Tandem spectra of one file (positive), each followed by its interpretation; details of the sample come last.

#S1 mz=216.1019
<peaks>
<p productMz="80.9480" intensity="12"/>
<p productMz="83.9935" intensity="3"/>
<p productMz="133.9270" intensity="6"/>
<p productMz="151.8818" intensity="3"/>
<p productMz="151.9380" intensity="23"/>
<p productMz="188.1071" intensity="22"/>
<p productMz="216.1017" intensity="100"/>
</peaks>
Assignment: Ion formula probably C13H14NO2+. Observed at 3.9 min.

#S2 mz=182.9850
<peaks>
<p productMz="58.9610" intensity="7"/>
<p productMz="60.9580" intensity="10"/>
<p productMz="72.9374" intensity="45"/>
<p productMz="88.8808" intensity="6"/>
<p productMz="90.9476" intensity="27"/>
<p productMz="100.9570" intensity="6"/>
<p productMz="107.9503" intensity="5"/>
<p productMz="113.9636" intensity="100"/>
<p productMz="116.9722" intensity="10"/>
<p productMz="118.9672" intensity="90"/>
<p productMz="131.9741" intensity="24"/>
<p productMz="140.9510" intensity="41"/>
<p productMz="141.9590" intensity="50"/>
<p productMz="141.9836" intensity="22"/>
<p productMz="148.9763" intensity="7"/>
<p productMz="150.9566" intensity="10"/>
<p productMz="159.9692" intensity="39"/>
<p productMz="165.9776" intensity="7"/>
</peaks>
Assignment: Likely inorganic or metal-containing ion. Observed at 3.9 min.

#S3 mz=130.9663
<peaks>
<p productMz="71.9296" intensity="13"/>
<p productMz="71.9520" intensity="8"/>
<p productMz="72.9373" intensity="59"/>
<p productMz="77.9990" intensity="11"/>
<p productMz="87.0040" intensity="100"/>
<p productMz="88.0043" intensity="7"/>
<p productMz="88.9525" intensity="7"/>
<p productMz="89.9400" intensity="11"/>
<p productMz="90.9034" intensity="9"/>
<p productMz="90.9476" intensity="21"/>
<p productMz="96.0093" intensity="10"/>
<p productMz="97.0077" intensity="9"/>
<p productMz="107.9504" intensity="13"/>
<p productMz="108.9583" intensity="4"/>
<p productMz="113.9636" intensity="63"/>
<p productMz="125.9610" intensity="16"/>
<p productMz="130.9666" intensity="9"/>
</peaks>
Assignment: Reads as iron adduct ion (FeC2H5NO2+). Observed at 3.9 min.

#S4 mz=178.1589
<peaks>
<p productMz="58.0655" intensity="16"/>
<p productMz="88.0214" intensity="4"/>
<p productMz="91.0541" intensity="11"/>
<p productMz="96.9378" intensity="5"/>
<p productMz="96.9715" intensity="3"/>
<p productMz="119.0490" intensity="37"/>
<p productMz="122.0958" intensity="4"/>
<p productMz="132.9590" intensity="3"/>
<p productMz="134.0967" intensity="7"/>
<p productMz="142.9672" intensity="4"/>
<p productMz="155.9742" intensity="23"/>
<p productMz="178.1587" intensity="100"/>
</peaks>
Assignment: Ion formula probably C12H20N+. Observed at 3.9 min.

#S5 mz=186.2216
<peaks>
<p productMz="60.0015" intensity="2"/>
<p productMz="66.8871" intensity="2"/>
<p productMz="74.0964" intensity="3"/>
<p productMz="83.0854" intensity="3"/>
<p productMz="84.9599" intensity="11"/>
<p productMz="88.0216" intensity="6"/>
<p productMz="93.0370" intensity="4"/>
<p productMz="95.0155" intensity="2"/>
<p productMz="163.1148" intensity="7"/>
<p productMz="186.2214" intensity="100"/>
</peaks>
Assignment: Ion formula probably C12H28N+. Observed at 3.9 min.

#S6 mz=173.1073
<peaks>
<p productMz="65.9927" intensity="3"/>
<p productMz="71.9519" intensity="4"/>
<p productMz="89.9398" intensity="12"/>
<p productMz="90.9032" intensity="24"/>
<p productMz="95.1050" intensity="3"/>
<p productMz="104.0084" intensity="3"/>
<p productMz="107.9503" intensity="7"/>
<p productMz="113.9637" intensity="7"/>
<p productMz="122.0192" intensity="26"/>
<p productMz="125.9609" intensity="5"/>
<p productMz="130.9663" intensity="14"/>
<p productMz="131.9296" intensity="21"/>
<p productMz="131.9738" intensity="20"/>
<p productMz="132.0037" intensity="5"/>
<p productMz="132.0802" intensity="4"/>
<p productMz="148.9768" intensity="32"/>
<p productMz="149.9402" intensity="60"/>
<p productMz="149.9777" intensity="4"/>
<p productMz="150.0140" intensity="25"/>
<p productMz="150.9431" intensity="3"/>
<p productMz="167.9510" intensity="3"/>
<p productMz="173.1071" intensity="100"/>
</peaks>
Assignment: Likely inorganic or metal-containing ion. This scan alone may not settle the call. Observed at 3.9 min.

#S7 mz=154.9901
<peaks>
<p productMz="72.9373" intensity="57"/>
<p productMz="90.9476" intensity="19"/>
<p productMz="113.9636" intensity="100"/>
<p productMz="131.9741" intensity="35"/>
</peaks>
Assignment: Likely inorganic or metal-containing ion. Observed at 3.9 min.

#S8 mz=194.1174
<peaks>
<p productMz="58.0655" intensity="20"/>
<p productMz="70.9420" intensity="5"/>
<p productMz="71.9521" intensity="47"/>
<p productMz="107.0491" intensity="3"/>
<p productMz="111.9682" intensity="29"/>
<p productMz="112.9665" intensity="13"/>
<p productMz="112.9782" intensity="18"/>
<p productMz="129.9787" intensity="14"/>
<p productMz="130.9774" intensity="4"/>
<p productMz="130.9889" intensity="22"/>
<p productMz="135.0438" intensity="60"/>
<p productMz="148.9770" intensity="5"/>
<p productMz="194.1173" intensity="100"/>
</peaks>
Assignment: Likely formula C11H16NO2 ([M]+, ion C11H16NO2+). Observed at 4.0 min.

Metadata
Organism or sample type: Rattus
Instrument: Q Exactive
Preparation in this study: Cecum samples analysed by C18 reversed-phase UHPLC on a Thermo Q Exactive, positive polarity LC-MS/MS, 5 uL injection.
This injection: run type: standard; method: C18 reversed-phase UHPLC, Q Exactive, positive mode; material: standard mix
Study: SEED - Rat Cecum
